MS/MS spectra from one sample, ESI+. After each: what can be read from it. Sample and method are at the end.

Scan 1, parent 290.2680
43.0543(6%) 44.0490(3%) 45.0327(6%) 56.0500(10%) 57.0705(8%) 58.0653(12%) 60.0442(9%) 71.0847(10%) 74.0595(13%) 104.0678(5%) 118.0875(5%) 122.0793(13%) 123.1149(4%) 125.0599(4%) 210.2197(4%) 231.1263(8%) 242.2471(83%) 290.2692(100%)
[M+H]+ of C16H35NO3; a weak lead is N,N-bis(2-hydroxyethyl)dodecan-1-amine oxide, CCCCCCCCCCCC[N+]([O-])(CCO)CCO or something close to it. Class: Organonitrogen compounds. Confidence 0.50. tR 107.2 min.
Fragment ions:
- 290.2692 = C16H36NO3+ precursor
- 242.2471 = C15H32NO+ (CH4O2 lost)
- 210.2197 = C14H28N+ (C2H8O3 lost)
- 74.0595 = C3H8NO+
- 71.0847 = C5H11+
- 60.0442 = C2H6NO+
- 58.0653 = C3H8N+
- 57.0705 = C4H9+
- 56.0500 = C3H6N+
- 45.0327 = C2H5O+
- 43.0543 = C3H7+
Ranked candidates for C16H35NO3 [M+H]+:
- N,N-bis(2-hydroxyethyl)dodecan-1-amine oxide, CCCCCCCCCCCC[N+]([O-])(CCO)CCO (29%)
- none of these (71%)

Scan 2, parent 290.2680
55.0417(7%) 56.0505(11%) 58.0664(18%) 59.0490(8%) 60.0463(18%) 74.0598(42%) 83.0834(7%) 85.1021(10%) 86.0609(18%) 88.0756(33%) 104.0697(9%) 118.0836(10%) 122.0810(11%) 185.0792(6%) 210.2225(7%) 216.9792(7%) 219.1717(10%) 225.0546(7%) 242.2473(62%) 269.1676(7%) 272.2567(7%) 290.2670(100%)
[M+H]+ of C16H35NO3; a weak lead is N,N-bis(2-hydroxyethyl)dodecan-1-amine oxide, CCCCCCCCCCCC[N+]([O-])(CCO)CCO or something close to it. Class: Organonitrogen compounds. Confidence 0.50. tR 106.6 min.
Fragment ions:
- 290.2670 = C16H36NO3+ precursor
- 272.2567 = C16H34NO2+ (H2O lost)
- 242.2473 = C15H32NO+ (CH4O2 lost)
- 210.2225 = C14H28N+ (C2H8O3 lost)
- 122.0810 = C4H12NO3+
- 104.0697 = C4H10NO2+
- 88.0756 = C4H10NO+
- 86.0609 = C4H8NO+
- 85.1021 = C6H13+
- 74.0598 = C3H8NO+
- 59.0490 = C3H7O+
- 56.0505 = C3H6N+
Ranked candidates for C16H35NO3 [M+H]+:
- N,N-bis(2-hydroxyethyl)dodecan-1-amine oxide, CCCCCCCCCCCC[N+]([O-])(CCO)CCO (29%)
- none of these (71%)

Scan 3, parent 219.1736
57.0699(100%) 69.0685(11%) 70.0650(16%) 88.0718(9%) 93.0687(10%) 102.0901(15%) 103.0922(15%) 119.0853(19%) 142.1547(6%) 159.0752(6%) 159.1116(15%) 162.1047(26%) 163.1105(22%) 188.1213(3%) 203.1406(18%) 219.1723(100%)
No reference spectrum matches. No formula scored well. Precursor loses C4H8 to 163.1105. Small ions: 119.0853 C9H11+, 57.0699 C4H9+. tR 107.3 min.

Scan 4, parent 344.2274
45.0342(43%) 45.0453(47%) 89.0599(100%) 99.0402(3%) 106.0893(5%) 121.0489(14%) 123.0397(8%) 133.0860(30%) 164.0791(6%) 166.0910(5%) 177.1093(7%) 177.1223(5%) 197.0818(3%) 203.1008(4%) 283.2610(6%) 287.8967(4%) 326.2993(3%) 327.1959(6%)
Likely heptaethylene glycol, OCCOCCOCCOCCOCCOCCOCCO (C14H30O8, [M+NH4]+). Class: Organooxygen compounds. A better scan would help confirm this. Confidence 0.81. tR 107.5 min.
Fragment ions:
- 133.0860 = C6H13O3+
- 121.0489 = C4H9O4+
- 89.0599 = C4H9O2+
- 45.0342 = C2H5O+
Ranked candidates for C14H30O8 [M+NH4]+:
- heptaethylene glycol, OCCOCCOCCOCCOCCOCCOCCO (81%)
- none of these (19%)

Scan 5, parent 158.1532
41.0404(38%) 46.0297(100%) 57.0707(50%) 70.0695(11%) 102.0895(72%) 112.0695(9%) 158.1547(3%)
Likely formula C9H19NO ([M+H]+, ion C9H20NO+). A better scan would help confirm this. Confidence 0.87. tR 107.0 min.
Fragment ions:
- 158.1547 = C9H20NO+ precursor
- 57.0707 = C4H9+
- 46.0297 = CH4NO+

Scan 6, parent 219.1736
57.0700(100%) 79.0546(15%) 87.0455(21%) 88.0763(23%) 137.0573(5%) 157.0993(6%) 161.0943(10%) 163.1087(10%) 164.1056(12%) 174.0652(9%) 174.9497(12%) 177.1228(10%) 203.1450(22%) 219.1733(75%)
The ion is C15H23O+. A better scan would help confirm this. Confidence 0.98. tR 106.6 min.
Fragment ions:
- 219.1733 = C15H23O+ precursor
- 79.0546 = C6H7+
- 57.0700 = C4H9+
Ranked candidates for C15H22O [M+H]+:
- C=C1C=C(C(C)(C)C)C(=O)C(C(C)(C)C)=C1 (16%)
- 3,5-Di-tert-butylbenzaldehyde, CC(C)(C)c1cc(C=O)cc(C(C)(C)C)c1 (4%)
- none of these (80%)

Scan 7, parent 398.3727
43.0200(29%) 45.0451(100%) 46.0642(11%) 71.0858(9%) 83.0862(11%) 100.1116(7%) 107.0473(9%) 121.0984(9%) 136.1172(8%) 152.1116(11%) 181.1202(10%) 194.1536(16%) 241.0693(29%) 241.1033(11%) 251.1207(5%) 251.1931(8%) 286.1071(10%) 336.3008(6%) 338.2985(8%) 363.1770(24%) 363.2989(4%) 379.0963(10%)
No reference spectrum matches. No formula scored well. Small ions: 100.1116 C6H14N+, 83.0862 C6H11+, 71.0858 C5H11+, 46.0642 C2H8N+. tR 107.6 min.

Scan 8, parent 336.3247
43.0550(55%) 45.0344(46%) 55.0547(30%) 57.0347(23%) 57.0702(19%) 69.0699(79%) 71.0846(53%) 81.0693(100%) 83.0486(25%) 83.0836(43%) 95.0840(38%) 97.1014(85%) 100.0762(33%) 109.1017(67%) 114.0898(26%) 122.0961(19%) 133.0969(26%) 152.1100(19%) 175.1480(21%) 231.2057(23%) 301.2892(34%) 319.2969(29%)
Tentatively the lipid FA 22:2 amide (C22H41NO, [M+H]+). Confidence 0.65. tR 107.1 min.
Fragment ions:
- 319.2969 = C22H39O+ (NH3 lost)
- 301.2892 = C22H37+ (H2O + NH3 lost)
- 175.1480 = C13H19+
- 122.0961 = C8H12N+
- 109.1017 = C8H13+
- 100.0762 = C5H10NO+
- 97.1014 = C7H13+
- 83.0486 = C5H7O+
- 81.0693 = C6H9+
- 71.0846 = C5H11+
- 69.0699 = C5H9+
- 57.0702 = C4H9+
- 55.0547 = C4H7+
- 45.0344 = C2H5O+
- 43.0550 = C3H7+

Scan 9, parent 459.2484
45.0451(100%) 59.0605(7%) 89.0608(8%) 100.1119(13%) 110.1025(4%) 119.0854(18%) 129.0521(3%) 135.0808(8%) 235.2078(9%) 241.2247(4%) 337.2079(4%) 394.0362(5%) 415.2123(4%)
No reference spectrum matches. No formula scored well. Small ions: 135.0808 C9H11O+, 119.0854 C9H11+, 100.1119 C6H14N+, 89.0608 C4H9O2+, 59.0605 C2H7N2+. tR 107.0 min.

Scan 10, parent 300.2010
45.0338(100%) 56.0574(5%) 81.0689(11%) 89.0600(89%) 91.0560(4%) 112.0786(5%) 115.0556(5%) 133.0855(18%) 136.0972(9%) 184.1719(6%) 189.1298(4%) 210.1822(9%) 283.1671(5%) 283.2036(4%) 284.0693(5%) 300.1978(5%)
Likely Hexaethylene glycol, OCCOCCOCCOCCOCCOCCO (C12H26O7, [M+NH4]+). Confidence 0.89. tR 106.8 min.
Fragment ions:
- 300.1978 = C12H30NO7+ precursor
- 133.0855 = C6H13O3+
- 89.0600 = C4H9O2+
- 81.0689 = C6H9+
- 45.0338 = C2H5O+
Ranked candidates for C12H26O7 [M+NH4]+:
- Hexaethylene glycol, OCCOCCOCCOCCOCCOCCO (89%)
- none of these (11%)

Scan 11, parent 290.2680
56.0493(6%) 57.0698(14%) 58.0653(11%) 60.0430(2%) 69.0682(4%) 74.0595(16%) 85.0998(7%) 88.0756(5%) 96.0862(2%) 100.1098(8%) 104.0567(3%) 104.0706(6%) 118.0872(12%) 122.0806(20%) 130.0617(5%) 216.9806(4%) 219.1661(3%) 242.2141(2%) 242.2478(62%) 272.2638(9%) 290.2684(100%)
[M+H]+ of C16H35NO3; a weak lead is N,N-bis(2-hydroxyethyl)dodecan-1-amine oxide, CCCCCCCCCCCC[N+]([O-])(CCO)CCO or something close to it. Class: Organonitrogen compounds. Confidence 0.51. tR 107.7 min.
Fragment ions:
- 290.2684 = C16H36NO3+ precursor
- 242.2478 = C15H32NO+ (CH4O2 lost)
- 122.0806 = C4H12NO3+
- 118.0872 = C5H12NO2+
- 104.0706 = C4H10NO2+
- 88.0756 = C4H10NO+
- 85.0998 = C6H13+
- 74.0595 = C3H8NO+
- 58.0653 = C3H8N+
- 57.0698 = C4H9+
- 56.0493 = C3H6N+
Ranked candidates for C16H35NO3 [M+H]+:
- N,N-bis(2-hydroxyethyl)dodecan-1-amine oxide, CCCCCCCCCCCC[N+]([O-])(CCO)CCO (30%)
- none of these (70%)

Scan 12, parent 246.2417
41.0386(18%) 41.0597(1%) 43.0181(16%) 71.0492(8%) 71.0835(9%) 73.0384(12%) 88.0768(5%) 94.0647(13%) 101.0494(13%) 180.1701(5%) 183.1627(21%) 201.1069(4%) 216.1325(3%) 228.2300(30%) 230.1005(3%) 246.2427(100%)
Best ion formula, uncertain: C14H32NO2+. tR 106.4 min.

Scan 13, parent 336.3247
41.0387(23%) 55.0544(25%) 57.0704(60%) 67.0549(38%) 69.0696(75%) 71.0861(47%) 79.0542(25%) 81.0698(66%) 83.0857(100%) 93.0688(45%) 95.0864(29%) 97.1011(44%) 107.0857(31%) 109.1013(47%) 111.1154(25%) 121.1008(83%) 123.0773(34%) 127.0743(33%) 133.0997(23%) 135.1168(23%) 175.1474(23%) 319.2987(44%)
Tentatively the lipid FA 22:2 amide (C22H41NO, [M+H]+). A better scan would help confirm this. Confidence 0.54. tR 106.5 min.
Fragment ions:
- 319.2987 = C22H39O+ (NH3 lost)
- 175.1474 = C13H19+
- 135.1168 = C10H15+
- 121.1008 = C9H13+
- 111.1154 = C8H15+
- 109.1013 = C8H13+
- 107.0857 = C8H11+
- 97.1011 = C7H13+
- 95.0864 = C7H11+
- 93.0688 = C7H9+
- 83.0857 = C6H11+
- 81.0698 = C6H9+
- 79.0542 = C6H7+
- 71.0861 = C5H11+
- 69.0696 = C5H9+
- 67.0549 = C5H7+
- 57.0704 = C4H9+
- 55.0544 = C4H7+
- 41.0387 = C3H5+

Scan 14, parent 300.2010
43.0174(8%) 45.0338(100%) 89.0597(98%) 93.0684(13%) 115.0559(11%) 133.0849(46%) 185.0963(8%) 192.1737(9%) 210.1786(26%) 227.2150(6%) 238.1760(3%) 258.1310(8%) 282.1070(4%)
Likely Hexaethylene glycol, OCCOCCOCCOCCOCCOCCO (C12H26O7, [M+NH4]+). Confidence 0.87. tR 107.7 min.
Fragment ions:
- 133.0849 = C6H13O3+
- 89.0597 = C4H9O2+
- 45.0338 = C2H5O+
- 43.0174 = C2H3O+
Ranked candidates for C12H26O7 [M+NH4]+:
- Hexaethylene glycol, OCCOCCOCCOCCOCCOCCO (87%)
- none of these (13%)

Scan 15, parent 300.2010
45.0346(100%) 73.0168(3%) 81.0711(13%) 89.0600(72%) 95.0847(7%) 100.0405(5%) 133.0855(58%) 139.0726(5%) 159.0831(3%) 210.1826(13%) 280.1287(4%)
Likely Hexaethylene glycol, OCCOCCOCCOCCOCCOCCO (C12H26O7, [M+NH4]+). Confidence 0.89. tR 107.2 min.
Fragment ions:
- 133.0855 = C6H13O3+
- 95.0847 = C7H11+
- 89.0600 = C4H9O2+
- 45.0346 = C2H5O+
Ranked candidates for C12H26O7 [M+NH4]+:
- Hexaethylene glycol, OCCOCCOCCOCCOCCOCCO (89%)
- none of these (11%)

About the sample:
Organism: Homo sapiens
MS platform: 6545 Q-TOF LC/MS
Run details: dose: 5 uL injection
Dataset: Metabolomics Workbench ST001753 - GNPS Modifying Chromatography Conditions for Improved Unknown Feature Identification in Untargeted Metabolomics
